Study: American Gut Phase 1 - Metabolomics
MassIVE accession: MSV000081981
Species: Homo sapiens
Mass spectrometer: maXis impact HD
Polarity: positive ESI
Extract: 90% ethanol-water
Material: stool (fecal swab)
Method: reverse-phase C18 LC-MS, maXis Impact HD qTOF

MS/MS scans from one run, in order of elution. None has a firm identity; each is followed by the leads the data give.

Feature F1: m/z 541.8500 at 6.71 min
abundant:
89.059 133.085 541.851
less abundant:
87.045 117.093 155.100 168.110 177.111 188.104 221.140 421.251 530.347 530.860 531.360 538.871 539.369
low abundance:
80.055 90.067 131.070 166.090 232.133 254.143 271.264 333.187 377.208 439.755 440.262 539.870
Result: By mass alone: 133.085 C6H13O3+, 131.070 C6H11O3+, 89.059 C4H9O2+. Possible markers: 133.085 (polyethylene glycol unit), 89.059 (polyethylene glycol unit). No formula scored well. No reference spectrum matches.

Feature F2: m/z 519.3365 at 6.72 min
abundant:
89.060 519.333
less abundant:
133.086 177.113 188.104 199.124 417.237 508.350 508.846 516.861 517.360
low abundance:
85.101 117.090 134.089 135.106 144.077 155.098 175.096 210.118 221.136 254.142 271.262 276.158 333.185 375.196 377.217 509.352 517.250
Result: By mass alone: 144.077 C5H10N3O2+, 133.086 C6H13O3+, 89.060 C4H9O2+, 85.101 C6H13+. Possible markers: 133.086 (polyethylene glycol unit), 89.060 (polyethylene glycol unit). No formula scored well. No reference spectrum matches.

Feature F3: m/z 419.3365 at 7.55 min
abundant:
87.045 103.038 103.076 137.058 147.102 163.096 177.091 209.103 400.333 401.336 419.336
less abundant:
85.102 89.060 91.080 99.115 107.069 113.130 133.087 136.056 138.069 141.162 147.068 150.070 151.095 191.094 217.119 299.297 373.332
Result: By mass alone: 147.102 C7H15O3+, 89.060 C4H9O2+. Possible markers: 89.060 (polyethylene glycol unit). No formula scored well. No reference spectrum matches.

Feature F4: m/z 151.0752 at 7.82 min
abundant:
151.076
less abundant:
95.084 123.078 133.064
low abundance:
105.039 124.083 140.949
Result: Ion formula C9H11O2+; adduct and structure open.

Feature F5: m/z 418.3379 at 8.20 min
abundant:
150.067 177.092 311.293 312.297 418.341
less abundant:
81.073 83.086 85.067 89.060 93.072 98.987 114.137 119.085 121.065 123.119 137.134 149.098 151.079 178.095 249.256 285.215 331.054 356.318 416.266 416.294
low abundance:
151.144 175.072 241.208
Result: By mass alone: 121.065 C8H9O+, 119.085 C9H11+. No formula scored well. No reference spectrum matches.

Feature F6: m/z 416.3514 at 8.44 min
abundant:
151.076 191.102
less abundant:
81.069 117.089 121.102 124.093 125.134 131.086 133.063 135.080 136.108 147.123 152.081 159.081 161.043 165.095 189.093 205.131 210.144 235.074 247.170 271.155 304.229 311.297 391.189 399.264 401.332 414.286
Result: Ion formula probably C27H46NO2+. This scan alone may not settle the call.

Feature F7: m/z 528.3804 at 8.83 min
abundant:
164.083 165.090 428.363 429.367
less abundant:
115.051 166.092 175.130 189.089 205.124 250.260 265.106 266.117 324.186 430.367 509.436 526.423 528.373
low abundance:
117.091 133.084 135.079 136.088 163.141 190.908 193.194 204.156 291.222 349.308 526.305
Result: Ion formula probably C29H55NO5P+.

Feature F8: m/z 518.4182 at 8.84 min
abundant:
84.044 [C4H6NO+] 98.985 515.352
less abundant:
85.051 86.050 87.045 [C4H7O2+] 152.070 [C8H10NO2+] 161.132 [C12H17+] 166.101 173.175 227.206 252.096 281.290 313.794 331.307 355.172 365.140 389.188 406.193 435.364 436.372 469.331 497.472 514.373 516.309 516.359
low abundance:
479.316 497.430
Result: Ion formula probably C30H57NNaO4+. Another ion of the same compound would help confirm this. (p = 0.55)

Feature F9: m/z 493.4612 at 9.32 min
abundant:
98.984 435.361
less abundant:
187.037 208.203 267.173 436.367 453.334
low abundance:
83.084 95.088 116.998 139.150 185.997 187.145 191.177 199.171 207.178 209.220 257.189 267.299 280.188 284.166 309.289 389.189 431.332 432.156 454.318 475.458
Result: Ion formula probably C32H61O3+. Another ion of the same compound would help confirm this. Some main peaks are unassigned, so the spectrum may be mixed.
